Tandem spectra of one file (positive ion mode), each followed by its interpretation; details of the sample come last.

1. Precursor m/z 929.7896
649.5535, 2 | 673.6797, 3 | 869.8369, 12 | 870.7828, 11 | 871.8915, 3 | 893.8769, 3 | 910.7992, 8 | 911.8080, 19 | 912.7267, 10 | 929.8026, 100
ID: Best ion formula, uncertain: C57H105N2O7+. This ion alone may not settle the call. Retention time: 25.3 min.

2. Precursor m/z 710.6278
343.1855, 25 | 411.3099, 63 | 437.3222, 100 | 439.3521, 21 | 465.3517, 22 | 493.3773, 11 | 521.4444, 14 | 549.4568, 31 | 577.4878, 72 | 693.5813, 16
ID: Best ion formula, uncertain: C43H84NO6+. This scan alone may not settle the call. Much of the strong signal is not assigned to this ion. Retention time: 25.4 min.

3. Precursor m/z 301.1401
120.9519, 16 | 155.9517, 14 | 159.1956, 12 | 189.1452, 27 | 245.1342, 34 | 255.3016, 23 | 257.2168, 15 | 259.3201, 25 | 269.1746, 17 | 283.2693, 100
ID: Best ion formula, uncertain: C16H22NaO4+. This scan alone may not settle the call. Much of the strong signal is not assigned to this ion. Retention time: 25.4 min.

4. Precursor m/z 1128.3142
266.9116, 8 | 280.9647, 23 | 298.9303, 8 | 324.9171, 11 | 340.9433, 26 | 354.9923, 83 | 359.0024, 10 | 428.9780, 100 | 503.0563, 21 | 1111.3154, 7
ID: Likely siloxane background ion. This scan alone may not settle the call. Retention time: 25.5 min.

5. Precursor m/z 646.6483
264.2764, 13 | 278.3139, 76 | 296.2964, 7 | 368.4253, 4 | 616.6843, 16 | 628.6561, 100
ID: Best ion formula, uncertain: C43H84NO2+. Much of the strong signal is not assigned to this ion. Retention time: 25.6 min.

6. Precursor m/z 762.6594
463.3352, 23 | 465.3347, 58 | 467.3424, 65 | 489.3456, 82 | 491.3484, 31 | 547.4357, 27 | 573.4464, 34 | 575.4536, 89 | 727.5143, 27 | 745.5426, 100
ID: Best ion formula, uncertain: C47H88NO6+. Much of the strong signal is not assigned to this ion. Retention time: 25.6 min.

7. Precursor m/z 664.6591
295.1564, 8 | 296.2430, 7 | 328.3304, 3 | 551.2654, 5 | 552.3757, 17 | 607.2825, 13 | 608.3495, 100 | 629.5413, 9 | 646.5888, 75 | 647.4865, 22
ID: Best ion formula, uncertain: C43H86NO3+. This scan alone may not settle the call. Much of the strong signal is not assigned to this ion. Retention time: 25.7 min.

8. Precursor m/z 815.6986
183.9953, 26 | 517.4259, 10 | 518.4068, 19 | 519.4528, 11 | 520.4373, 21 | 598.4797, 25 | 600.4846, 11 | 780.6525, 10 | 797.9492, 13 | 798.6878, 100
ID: Best ion formula, uncertain: C47H96N2O6P+. Retention time: 25.7 min.

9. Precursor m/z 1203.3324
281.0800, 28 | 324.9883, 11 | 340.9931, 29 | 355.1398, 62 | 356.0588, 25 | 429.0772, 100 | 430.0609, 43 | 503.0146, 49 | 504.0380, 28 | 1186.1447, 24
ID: Likely siloxane background ion. This scan alone may not settle the call. Retention time: 25.8 min.

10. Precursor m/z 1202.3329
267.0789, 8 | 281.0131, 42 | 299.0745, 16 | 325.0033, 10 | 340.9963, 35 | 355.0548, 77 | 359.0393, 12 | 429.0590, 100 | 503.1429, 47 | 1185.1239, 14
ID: Likely siloxane background ion. This scan alone may not settle the call. Retention time: 25.9 min.

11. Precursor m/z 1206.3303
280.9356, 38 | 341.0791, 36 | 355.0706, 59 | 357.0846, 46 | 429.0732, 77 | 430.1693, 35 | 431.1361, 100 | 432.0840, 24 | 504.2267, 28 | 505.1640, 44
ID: Likely siloxane background ion. This scan alone may not settle the call. Retention time: 25.9 min.

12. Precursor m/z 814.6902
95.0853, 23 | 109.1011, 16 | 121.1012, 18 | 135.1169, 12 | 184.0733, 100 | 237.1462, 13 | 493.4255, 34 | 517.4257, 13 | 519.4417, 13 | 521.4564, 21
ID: Small ions: 135.1169 C10H15+, 121.1012 C9H13+, 109.1011 C8H13+, 95.0853 C7H11+. Formula: undetermined. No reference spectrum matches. Retention time: 25.9 min.

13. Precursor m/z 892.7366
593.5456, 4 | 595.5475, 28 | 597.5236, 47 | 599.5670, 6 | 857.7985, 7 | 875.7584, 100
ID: Best ion formula, uncertain: C57H98NO6+. This scan alone may not settle the call. Much of the strong signal is not assigned to this ion. Retention time: 26.0 min.

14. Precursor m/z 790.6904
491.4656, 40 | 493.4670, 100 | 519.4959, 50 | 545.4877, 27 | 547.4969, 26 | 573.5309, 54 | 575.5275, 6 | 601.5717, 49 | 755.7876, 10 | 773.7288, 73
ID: The ion is C49H92NO6+. This scan alone may not settle the call. Retention time: 26.1 min.

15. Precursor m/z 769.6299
487.4160, 31 <C32H55O3+> | 489.4350, 70 | 513.4315, 100 <C34H57O3+> | 515.4399, 17 | 541.4619, 33 <C36H61O3+> | 569.5072, 39 | 571.5217, 14 | 575.5479, 12 | 597.5222, 81 | 599.6152, 11
ID: C47H86NaO6+; most likely C47H86O6 as [M+Na]+. No structure assigned. Likely class: Glycerolipids. This scan alone may not settle the call. Retention time: 26.1 min.

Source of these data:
Acquired on: LTQ Velos ETD
Method: LC-MS/MS lipidomics positive mode
Run type: pooled QC
Project: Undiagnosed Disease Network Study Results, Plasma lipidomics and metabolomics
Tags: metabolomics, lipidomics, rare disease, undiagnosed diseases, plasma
